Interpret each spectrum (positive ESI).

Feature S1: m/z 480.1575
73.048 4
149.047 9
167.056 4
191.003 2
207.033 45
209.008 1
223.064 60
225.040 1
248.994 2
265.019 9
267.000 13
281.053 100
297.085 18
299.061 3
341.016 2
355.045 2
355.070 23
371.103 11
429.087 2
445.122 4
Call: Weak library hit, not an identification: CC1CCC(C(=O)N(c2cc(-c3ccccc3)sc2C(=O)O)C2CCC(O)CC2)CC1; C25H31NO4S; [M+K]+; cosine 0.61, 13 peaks. Observed at 8.1 min.

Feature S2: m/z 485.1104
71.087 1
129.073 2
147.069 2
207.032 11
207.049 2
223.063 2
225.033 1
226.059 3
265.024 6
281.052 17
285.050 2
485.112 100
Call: Likely siloxane background ion. Observed at 8.1 min.

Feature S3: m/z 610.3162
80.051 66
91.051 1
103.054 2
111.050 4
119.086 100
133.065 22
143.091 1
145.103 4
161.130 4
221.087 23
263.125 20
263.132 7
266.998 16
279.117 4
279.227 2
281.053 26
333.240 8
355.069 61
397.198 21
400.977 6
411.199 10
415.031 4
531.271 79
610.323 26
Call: Small ions: 119.086 C9H11+, 80.051 C5H6N+. Observed at 8.1 min.

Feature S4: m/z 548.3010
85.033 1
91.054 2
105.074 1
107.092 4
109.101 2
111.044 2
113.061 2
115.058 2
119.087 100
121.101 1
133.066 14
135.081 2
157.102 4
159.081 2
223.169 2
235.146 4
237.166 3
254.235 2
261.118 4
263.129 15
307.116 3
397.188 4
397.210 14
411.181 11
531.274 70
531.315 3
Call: Ion C33H42NO6+, likely [M+NH4]+ of C33H38O6; structure open. Observed at 8.1 min.
Peak assignments: 119.087: C9H11+; 133.066: C9H9O+; 157.102: C12H13+; 263.129: C15H19O4+; 411.181: C24H27O6+ (loss of C9H15N); 531.274: C33H39O6+ (loss of NH3)

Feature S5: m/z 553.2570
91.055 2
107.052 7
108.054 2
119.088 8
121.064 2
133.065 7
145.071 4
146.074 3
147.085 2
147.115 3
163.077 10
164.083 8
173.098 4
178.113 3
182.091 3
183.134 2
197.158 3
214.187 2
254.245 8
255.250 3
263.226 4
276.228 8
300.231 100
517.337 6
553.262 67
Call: Ion formula probably C33H38NaO6+. This ion alone may not settle the call. Observed at 8.1 min.

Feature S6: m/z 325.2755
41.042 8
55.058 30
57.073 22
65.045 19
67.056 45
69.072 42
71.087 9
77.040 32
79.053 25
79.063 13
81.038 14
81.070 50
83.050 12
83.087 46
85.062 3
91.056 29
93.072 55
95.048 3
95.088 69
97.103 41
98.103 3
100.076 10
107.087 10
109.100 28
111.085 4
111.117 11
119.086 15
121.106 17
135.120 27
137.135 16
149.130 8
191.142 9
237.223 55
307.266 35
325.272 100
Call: Ion formula probably C20H37O3+. A better scan would help confirm this. Some main peaks are unassigned, so the spectrum may be mixed. Observed at 8.1 min.

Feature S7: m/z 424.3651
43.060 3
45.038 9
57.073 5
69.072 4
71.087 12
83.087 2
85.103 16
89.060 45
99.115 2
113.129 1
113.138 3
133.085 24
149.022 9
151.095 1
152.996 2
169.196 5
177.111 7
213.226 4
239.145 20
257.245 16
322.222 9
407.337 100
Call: Tentatively Laureth-5, CCCCCCCCCCCCOCCOCCOCCOCCOCCO or a related isomer (C22H46O6, [M+NH4]+). A better scan would help confirm this. Observed at 8.1 min.
Structure candidates for C22H46O6 [M+NH4]+, most likely first: Laureth-5, CCCCCCCCCCCCOCCOCCOCCOCCOCCO (0.40); CCCCCCCCCCC(C)OCCOCCOCCOCCOCCO (0.13); CCCCCCCCCC(CC)OCCOCCOCCOCCOCCO (0.07); CCCCCCCC(CCCC)OCCOCCOCCOCCOCCO (0.03); none of these (0.37)
Peak assignments: 71.087: C5H11+; 169.196: C12H25+; 407.337: C22H47O6+ (loss of NH3)

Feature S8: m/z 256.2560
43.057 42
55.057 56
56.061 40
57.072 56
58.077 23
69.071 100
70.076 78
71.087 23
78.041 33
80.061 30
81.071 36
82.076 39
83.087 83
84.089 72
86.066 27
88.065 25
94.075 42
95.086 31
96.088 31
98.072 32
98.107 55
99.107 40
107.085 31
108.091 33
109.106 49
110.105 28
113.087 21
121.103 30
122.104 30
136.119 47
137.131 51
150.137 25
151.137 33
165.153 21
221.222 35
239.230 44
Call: Precursor loses NH3 to 239.230. Observed at 8.1 min.

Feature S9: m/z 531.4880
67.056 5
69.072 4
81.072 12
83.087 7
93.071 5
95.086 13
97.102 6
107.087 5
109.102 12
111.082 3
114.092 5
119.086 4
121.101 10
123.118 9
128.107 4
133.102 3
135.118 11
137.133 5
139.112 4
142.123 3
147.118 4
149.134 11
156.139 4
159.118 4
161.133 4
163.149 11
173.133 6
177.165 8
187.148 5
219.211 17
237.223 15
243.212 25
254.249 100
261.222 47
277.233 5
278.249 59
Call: Formula candidates: C34H63N2O2+ (score 0.44, explains 96%). Small ions: 173.133 C13H17+, 163.149 C12H19+, 149.134 C11H17+, 137.133 C10H17+, 135.118 C10H15+, 123.118 C9H15+, 121.101 C9H13+, 109.102 C8H13+, 107.087 C8H11+, 97.102 C7H13+, 95.086 C7H11+, 83.087 C6H11+. Observed at 8.1 min.

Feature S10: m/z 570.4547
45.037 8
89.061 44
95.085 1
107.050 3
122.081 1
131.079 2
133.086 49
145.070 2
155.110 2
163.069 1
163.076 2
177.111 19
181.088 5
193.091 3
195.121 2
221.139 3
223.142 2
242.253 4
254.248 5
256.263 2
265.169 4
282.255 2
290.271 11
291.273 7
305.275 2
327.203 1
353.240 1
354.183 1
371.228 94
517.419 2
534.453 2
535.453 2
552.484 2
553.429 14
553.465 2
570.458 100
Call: Ion C29H64NO9+, likely [M+NH4]+ of C29H60O9; structure open. Observed at 8.2 min.
Structure candidates for C29H60O9 [M+NH4]+, most likely first: CCCCCCCCCCCC(C)OCCOCCOCCOCCOCCOCCOCCOCCO (0.42); CCCCCCCCCCCCCOCCOCCOCCOCCOCCOCCOCCOCCO (0.04); CCCCCCCCCCC(CC)OCCOCCOCCOCCOCCOCCOCCOCCO (in silico) (0.03); none of these (0.51)
Peak assignments: 89.061: C4H9O2+; 133.086: C6H13O3+; 254.248: C16H32NO+; 290.271: C16H36NO3+; 371.228: C16H35O9+ (loss of C13H29N); 553.429: C29H61O9+ (loss of NH3); 570.458: C29H64NO9+ precursor

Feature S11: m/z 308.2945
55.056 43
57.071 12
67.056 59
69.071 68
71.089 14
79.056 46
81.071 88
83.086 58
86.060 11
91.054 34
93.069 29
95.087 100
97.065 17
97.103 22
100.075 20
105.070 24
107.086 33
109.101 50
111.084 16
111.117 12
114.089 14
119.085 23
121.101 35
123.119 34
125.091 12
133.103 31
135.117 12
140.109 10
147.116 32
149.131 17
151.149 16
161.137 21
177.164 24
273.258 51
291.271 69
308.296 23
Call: Ion formula C20H38NO+; adduct and structure open. Observed at 8.2 min.
Peak assignments: 57.071: C4H9+; 79.056: C6H7+; 81.071: C6H9+; 83.086: C6H11+; 86.060: C4H8NO+; 91.054: C7H7+; 93.069: C7H9+; 97.065: C6H9O+; 97.103: C7H13+; 100.075: C5H10NO+; 105.070: C8H9+; 107.086: C8H11+; 109.101: C8H13+ (loss of C12H25NO); 111.117: C8H15+ (loss of C12H23NO); 119.085: C9H11+ (loss of C11H27NO); 121.101: C9H13+ (loss of C11H25NO); 133.103: C10H13+ (loss of C10H25NO); 135.117: C10H15+ (loss of C10H23NO); 147.116: C11H15+ (loss of C9H23NO); 151.149: C11H19+ (loss of C9H19NO); 177.164: C13H21+ (loss of C7H17NO); 273.258: C20H33+ (loss of H2O + NH3); 291.271: C20H35O+ (loss of NH3); 308.296: C20H38NO+ precursor

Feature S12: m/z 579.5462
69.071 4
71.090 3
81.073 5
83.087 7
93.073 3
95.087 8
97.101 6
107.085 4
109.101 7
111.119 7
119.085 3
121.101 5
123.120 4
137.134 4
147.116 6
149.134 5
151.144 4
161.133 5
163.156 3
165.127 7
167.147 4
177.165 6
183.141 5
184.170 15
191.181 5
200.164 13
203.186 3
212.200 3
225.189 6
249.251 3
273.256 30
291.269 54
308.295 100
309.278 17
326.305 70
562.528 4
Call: Formula candidates: C36H71N2O3+ (score 0.35, explains 90%). Small ions: 161.133 C12H17+, 149.134 C11H17+, 109.101 C8H13+, 97.101 C7H13+, 95.087 C7H11+, 83.087 C6H11+. Observed at 8.2 min.

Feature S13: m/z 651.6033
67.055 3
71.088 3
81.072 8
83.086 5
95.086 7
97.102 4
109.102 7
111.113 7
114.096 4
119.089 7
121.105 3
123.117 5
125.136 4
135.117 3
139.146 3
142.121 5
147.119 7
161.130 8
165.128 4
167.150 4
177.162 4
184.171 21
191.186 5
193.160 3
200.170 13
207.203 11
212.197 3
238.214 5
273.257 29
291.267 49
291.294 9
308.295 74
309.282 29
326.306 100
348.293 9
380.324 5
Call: Ion formula probably C40H79N2O4+. Observed at 8.2 min.
Peak assignments: 83.086: C6H11+; 95.086: C7H11+; 109.102: C8H13+; 123.117: C9H15+; 161.130: C7H17N2O2+; 184.171: C11H22NO+; 273.257: C20H33+; 308.295: C20H38NO+; 309.282: C20H37O2+; 326.306: C20H40NO2+; 348.293: C22H38NO2+

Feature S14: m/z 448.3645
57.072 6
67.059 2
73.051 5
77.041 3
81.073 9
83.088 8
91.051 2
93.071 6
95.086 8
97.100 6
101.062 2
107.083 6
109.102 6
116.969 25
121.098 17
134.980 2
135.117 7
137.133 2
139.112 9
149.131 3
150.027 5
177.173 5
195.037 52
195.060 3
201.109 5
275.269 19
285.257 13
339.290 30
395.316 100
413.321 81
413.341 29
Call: Ion formula probably C24H50NO6+. A better scan would help confirm this. Observed at 8.2 min.

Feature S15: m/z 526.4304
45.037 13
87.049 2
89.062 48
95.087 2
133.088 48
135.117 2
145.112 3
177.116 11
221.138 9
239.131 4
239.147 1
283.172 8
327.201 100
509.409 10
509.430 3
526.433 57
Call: Ion C27H60NO8+, likely [M+NH4]+ of C27H56O8; structure open. Observed at 8.2 min.
Peak assignments: 177.116: C11H15NO+•; 327.201: C14H31O8+ (loss of C13H29N); 509.409: C27H57O8+ (loss of NH3); 526.433: C27H60NO8+ precursor

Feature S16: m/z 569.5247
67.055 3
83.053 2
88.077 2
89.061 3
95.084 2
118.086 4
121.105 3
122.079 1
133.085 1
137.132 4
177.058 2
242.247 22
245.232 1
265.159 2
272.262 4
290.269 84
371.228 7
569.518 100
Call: Formula candidates: C34H69N2O4+ (score 0.83, explains 71%). Under C34H69N2O4+: assigned ions: 290.269 C16H36NO3+, 242.247 C15H32NO+, 137.132 C10H17+, 118.086 C5H12NO2+. Observed at 8.2 min.

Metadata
Source given for the study: unidentified soil organisms
Instrument: TripleTOF 5600
Material: soil
Method: positive mode, TripleTOF 5600
Study: Nitrogen deposition soil samples
Accession: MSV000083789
